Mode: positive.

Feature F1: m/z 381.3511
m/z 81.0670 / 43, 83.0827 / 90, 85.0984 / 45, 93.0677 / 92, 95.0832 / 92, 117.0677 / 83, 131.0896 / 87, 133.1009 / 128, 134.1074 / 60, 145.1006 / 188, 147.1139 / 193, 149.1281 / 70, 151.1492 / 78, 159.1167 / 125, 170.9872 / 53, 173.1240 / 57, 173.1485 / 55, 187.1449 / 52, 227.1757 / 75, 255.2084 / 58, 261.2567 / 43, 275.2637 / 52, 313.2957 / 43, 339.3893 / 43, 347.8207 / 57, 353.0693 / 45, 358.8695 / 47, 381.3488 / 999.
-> Tentative composition C28H45+. Observed at 487 s.

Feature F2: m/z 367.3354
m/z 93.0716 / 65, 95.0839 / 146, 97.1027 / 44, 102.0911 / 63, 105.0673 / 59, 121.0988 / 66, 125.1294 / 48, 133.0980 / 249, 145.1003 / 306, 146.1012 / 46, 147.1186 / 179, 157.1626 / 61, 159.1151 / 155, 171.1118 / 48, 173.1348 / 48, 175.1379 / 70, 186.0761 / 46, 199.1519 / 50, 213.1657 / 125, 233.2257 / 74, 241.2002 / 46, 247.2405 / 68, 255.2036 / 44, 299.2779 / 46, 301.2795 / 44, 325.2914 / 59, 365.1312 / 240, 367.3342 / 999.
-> The ion is C27H43+. Observed at 474 s.

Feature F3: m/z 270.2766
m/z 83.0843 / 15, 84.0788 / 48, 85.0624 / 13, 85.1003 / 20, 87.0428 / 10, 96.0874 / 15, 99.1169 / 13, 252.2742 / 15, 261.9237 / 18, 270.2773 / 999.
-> By mass alone: 85.1003 C6H13+. Observed at 491 s.

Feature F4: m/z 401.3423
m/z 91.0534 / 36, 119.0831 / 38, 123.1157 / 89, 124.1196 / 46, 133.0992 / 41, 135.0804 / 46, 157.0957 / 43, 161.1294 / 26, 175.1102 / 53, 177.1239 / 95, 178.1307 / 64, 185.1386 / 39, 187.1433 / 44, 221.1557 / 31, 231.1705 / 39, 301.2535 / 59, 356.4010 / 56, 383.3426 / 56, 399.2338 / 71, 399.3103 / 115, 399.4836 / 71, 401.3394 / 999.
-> The ion is C27H45O2+. A better scan would help confirm this. Observed at 485 s.

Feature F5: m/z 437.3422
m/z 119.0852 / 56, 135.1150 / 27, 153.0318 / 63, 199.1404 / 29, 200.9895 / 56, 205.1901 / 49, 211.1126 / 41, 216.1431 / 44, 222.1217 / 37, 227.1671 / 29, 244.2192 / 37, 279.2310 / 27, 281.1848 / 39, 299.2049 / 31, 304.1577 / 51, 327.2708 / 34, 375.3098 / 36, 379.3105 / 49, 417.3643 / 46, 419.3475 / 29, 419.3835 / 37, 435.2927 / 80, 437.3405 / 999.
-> Tentative composition C30H45O2+. A better scan would help confirm this. Observed at 481 s.

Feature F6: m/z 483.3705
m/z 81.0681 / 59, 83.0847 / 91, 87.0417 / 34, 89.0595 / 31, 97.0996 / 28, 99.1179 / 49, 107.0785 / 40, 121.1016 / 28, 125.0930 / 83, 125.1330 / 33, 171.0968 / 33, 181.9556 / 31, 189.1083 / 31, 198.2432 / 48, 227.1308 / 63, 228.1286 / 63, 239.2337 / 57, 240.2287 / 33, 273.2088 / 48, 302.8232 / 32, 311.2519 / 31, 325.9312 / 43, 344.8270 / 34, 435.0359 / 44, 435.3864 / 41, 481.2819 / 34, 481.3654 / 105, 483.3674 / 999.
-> By mass alone: 125.1330 C9H17+, 121.1016 C9H13+, 89.0595 C4H9O2+, 83.0847 C6H11+. Observed at 467 s.

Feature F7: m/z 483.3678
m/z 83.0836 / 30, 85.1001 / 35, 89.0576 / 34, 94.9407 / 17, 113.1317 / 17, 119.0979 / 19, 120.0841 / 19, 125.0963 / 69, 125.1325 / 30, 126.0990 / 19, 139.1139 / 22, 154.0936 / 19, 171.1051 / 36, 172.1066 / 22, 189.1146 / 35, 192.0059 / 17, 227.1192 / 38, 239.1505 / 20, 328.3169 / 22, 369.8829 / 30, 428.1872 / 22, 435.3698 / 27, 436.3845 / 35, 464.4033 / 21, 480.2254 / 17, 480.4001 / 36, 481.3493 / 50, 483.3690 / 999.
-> By mass alone: 125.1325 C9H17+, 125.0963 C8H13O+, 113.1317 C8H17+, 85.1001 C6H13+. Observed at 466 s.

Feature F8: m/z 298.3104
m/z 85.0998 / 30, 91.0509 / 27, 97.0977 / 39, 102.0867 / 31, 105.0442 / 41, 113.0916 / 50, 143.1275 / 22, 180.1520 / 51, 181.2298 / 31, 238.2568 / 25, 256.2625 / 596 C16H34NO+ (loss of C3H6), 257.2686 / 160, 258.2751 / 23, 263.1903 / 39, 298.3107 / 999 precursor.
-> Ion C19H40NO+, likely [M+H]+ of C19H39NO; structure open. A better scan would help confirm this. Observed at 474 s.
Ranked candidates for C19H39NO [M+H]+: Palmitoylisopropylamide, CCCCCCCCCCCCCCCC(=O)NC(C)C 0.14 | Hexadecanoic acid propylamide, CCCCCCCCCCCCCCCC(=O)NCCC 0.07 | none of these 0.79

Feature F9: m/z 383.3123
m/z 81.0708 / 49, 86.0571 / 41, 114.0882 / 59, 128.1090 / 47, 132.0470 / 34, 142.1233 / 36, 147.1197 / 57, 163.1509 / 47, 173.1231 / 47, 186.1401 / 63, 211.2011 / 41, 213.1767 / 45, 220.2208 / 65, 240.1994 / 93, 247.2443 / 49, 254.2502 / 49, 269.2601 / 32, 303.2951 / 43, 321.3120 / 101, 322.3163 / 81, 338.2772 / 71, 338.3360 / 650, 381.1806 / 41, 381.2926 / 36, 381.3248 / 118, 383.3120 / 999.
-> Tentative composition C21H44NaO4+. Another ion of the same compound would help confirm this. Observed at 462 s.

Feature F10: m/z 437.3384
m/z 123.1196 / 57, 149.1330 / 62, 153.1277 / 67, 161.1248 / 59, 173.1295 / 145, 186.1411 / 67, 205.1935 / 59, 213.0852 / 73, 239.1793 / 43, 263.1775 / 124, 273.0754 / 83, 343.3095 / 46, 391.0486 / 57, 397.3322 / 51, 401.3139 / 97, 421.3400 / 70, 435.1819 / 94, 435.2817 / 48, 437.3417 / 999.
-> Tentative composition C30H45O2+. A better scan would help confirm this. Observed at 483 s.

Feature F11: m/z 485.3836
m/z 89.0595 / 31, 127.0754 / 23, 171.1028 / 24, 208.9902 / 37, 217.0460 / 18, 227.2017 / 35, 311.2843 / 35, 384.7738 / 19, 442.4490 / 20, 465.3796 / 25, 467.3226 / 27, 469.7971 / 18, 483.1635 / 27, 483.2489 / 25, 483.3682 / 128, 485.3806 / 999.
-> Tentative composition C28H53O6+. A better scan would help confirm this. Observed at 470 s.

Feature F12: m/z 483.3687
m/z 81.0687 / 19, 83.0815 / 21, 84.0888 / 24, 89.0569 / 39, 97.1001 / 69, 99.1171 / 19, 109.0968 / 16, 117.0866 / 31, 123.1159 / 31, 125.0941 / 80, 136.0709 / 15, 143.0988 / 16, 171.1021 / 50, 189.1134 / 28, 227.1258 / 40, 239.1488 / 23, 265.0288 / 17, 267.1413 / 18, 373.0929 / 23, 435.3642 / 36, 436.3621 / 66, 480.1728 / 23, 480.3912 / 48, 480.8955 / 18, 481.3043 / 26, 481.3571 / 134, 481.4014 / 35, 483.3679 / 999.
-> Mass differences fit CH4S to 435.3642. By mass alone: 171.1021 C9H15O3+, 123.1159 C9H15+, 99.1171 C7H15+, 97.1001 C7H13+. Observed at 465 s.

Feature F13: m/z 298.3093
m/z 84.0787 / 15, 97.1010 / 15, 103.0758 / 26, 127.1120 / 23 C8H15O+ (loss of C11H25N), 158.1492 / 26, 209.1900 / 29, 226.0736 / 25, 256.2281 / 18, 256.2630 / 489 C16H34NO+ (loss of C3H6), 257.1450 / 24, 257.2276 / 20, 257.2626 / 30, 258.9760 / 18, 281.2381 / 24, 298.3098 / 999 precursor.
-> Ion C19H40NO+, likely [M+H]+ of C19H39NO; structure open. A better scan would help confirm this. Observed at 475 s.

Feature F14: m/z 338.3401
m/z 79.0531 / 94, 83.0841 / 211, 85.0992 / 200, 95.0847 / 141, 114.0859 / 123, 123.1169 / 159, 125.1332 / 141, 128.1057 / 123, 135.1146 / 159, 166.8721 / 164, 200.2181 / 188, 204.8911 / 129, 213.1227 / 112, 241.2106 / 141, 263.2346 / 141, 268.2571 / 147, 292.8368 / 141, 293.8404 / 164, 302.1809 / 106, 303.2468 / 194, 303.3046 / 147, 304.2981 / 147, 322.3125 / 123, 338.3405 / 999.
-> Tentative composition C22H44NO+. A better scan would help confirm this. Observed at 462 s.

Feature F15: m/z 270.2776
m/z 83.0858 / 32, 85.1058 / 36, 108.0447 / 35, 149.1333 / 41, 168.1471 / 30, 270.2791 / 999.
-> Tentative composition C17H36NO+. A better scan would help confirm this. Observed at 492 s.

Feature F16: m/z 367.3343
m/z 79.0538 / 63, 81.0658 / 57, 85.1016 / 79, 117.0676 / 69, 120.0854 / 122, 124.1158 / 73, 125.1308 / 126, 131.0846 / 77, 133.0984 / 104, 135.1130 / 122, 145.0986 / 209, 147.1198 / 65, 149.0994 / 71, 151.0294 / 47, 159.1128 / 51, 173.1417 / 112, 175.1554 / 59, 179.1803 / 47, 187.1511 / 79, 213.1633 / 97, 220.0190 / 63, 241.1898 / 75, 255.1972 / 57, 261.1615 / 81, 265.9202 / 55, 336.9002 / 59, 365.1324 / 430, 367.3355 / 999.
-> The ion is C27H43+. A better scan would help confirm this. Much of the strong signal is not assigned to this ion. Observed at 476 s.

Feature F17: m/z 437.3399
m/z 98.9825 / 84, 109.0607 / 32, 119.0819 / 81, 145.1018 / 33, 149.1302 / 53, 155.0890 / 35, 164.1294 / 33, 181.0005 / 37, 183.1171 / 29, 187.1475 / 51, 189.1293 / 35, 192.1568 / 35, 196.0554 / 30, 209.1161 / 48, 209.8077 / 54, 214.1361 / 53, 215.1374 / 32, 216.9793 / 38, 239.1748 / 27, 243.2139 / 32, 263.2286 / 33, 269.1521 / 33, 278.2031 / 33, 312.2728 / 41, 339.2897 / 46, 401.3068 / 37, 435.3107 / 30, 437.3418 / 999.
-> Tentative composition C30H45O2+. A better scan would help confirm this. Observed at 482 s.

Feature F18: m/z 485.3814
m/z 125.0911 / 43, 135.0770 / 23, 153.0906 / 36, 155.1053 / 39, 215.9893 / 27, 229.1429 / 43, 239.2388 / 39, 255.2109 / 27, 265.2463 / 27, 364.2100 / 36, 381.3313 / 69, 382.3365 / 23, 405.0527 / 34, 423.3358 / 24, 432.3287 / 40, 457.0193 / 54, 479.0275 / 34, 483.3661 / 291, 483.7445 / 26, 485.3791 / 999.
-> Tentative composition C28H53O6+. A better scan would help confirm this. Observed at 469 s.

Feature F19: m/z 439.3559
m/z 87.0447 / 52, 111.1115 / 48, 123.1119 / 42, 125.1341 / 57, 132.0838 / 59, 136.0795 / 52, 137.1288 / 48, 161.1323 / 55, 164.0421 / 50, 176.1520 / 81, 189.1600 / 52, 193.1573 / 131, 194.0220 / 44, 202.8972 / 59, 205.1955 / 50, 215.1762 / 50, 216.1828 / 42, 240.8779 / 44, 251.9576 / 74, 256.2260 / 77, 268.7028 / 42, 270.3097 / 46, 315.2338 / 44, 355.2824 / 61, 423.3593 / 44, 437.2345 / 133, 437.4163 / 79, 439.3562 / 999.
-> Tentative composition C30H47O2+. A better scan would help confirm this. Observed at 493 s.

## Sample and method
Species: Homo sapiens
MS platform: maXis
Study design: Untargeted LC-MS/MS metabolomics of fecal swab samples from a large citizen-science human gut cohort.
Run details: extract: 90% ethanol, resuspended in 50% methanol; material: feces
Study: AmericanGut3K dataset
Keywords: Fecal
Accession: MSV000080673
